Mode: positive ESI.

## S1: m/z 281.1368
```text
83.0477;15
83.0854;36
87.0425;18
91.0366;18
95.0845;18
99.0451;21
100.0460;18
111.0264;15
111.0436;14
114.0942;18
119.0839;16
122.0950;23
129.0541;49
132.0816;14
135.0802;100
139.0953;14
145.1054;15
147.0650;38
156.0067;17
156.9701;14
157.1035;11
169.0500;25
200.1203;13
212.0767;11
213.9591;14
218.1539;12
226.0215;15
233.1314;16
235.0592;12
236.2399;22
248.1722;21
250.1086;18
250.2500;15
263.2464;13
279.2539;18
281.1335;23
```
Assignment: Composition C15H21O5+; not identified further. This scan alone may not settle the call. RT 6.1 min.

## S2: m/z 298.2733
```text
81.0687;7 "C6H9+"
83.0499;4
93.0718;10
95.0849;5 "C7H11+"
107.0472;5
109.0988;5
111.0825;4
121.0998;6 "C9H13+"
126.0898;4
129.0527;11
135.0769;17
137.1336;5
146.9655;3
148.1309;3
165.0734;3
173.9645;3
186.0147;3
193.0433;3
194.0309;3
211.0592;3
224.1202;3
225.1157;4
238.1655;3
245.2287;4
246.0713;3
250.2535;9
251.2574;4
261.1213;3
262.2542;8
263.2220;4
279.1183;3
279.1974;8
280.2630;100 "C18H34NO+"
281.2655;23
296.2542;5
298.2697;15 "C18H36NO2+ (precursor)"
```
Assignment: Ion C18H36NO2+, likely [M+H]+ of C18H35NO2; structure open. This scan alone may not settle the call. RT 6.1 min.

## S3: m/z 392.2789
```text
81.0702;2 "C6H9+"
85.0285;28 "C4H5O2+"
91.0548;3
95.0510;2
107.0476;2
110.0753;1
119.0855;3 "C9H11+"
129.0765;2
134.1170;1 "C6H16NO2+"
144.1027;4
147.0770;1
165.1249;2
177.0544;2 "C10H9O3+"
179.0332;1 "C9H7O4+"
181.1075;2
183.0651;6 "C9H11O4+"
196.0665;1
200.1443;1
203.1470;2
203.1787;2 "C15H23+"
213.1579;1
231.1745;3
267.1527;2
289.1060;3
299.0954;2
301.1078;2
320.2499;2
331.1540;1
333.2037;6 "C20H29O4+"
334.1997;2 "C19H28NO4+"
343.1592;1
344.6705;1
347.3090;2
373.3156;1
390.3232;4
392.2792;100 "C23H38NO4+ (precursor)"
```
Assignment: Best ion formula, uncertain: C23H38NO4+. Likely class: Fatty Acyls. RT 6.2 min.

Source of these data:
Organism: Mus musculus
Mass spectrometer: maXis
Material: feces
Treatment: saline, Streptococcus
Data set: CalTech murine model autism study 2nd set
